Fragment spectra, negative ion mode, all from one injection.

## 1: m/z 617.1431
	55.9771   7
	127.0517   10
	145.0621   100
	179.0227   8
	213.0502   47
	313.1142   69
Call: Ranked ion formulas (unconfirmed): C31H25N2O12- (92% of fragment height). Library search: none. RT = 520 s CE 37.

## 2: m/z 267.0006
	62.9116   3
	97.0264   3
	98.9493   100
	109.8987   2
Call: Likely inorganic or metal-containing ion. RT = 524 s CE 37.

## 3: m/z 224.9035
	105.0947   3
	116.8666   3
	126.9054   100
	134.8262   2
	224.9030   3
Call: Likely inorganic or metal-containing ion. RT = 578 s CE 37.

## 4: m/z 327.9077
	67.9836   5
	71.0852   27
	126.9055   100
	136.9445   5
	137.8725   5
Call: Likely inorganic or metal-containing ion. RT = 574 s CE 37.

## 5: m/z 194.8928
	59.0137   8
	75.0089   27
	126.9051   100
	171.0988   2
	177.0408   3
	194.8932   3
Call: No formula scored well. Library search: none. The spectrum may be mixed. RT = 553 s CE 37.

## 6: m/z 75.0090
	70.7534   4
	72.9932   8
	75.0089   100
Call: Tentative composition C2H3O3-. May be an in-source fragment. RT = 526 s CE 37.

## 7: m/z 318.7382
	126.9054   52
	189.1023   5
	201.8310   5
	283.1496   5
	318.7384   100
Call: Likely inorganic or metal-containing ion. RT = 620 s CE 37.

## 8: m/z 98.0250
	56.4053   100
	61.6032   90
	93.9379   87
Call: Tentative composition C4H4NO2-. Another ion of the same compound would help confirm this. Much of the strong signal is not assigned to this ion. RT = 563 s CE 37.

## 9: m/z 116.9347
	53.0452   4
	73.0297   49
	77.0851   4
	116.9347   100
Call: Tentative composition C3H2Br-. RT = 524 s CE 37.

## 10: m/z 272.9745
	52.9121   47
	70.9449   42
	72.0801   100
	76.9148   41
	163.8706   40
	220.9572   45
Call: Likely inorganic or metal-containing ion. RT = 554 s CE 37.

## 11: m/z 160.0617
	59.0138   100 (C2H3O2- loss of C4H7NO2)
	72.5393   13
	74.0248   37 (C2H4NO2- loss of C4H6O2)
	86.1950   7
	89.9496   6
	90.5561   7
	142.6184   6
Call: Composition C6H10NO4-; not identified further. RT = 624 s CE 37.

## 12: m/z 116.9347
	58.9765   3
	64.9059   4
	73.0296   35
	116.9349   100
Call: Tentative composition C3H2Br-. RT = 625 s CE 37.

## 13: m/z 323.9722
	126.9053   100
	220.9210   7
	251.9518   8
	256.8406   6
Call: Likely inorganic or metal-containing ion. RT = 622 s CE 37.

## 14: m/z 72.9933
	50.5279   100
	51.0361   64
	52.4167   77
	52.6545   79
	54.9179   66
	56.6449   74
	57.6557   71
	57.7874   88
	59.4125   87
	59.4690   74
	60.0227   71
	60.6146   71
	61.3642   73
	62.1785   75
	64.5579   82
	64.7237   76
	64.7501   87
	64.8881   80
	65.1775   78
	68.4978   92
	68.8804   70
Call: Composition C2HO3-; not identified further. Much of the strong signal is not assigned to this ion. RT = 548 s CE 37.

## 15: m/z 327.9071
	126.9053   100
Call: Likely inorganic or metal-containing ion. RT = 624 s CE 37.

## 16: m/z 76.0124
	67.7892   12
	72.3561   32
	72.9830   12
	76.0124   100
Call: Composition C2H3O3-; not identified further. What was isolated is the M+1 isotope of that ion. RT = 637 s CE 37.

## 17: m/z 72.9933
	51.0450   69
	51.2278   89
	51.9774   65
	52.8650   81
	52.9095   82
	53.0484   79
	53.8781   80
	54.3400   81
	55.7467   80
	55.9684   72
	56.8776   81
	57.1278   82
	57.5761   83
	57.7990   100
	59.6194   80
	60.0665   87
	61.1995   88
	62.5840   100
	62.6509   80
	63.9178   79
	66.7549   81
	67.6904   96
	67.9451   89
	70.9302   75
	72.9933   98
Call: Ion C2HO3-, likely [M-H]- of C2H2O3; structure open. Much of the strong signal is not assigned to this ion. RT = 592 s CE 37.

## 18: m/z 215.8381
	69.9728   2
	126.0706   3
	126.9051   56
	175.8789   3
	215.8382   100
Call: Likely inorganic or metal-containing ion. RT = 557 s CE 37.

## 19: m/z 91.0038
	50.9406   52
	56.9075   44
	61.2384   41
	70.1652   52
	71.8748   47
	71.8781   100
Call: Tentative composition C2H3O4-. Much of the strong signal is not assigned to this ion. RT = 629 s CE 37.

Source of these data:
Organism or sample type: Mus musculus
Instrument: Thermo Q Exactive Plus Orbitrap
Sample metadata: genotype: GLS2 knockout; treatment: 5 mM glutamine resupply after glutamine-free medium; material: primary hepatocytes; time: 60 min after glutamine; chromatography: Other; HILICpak VT50 2D column (150 mm x 2.0 mm, 5 µm particle size, Shodex, Japan)
Data set: GLS2KO vs WT mouse hepatocytes
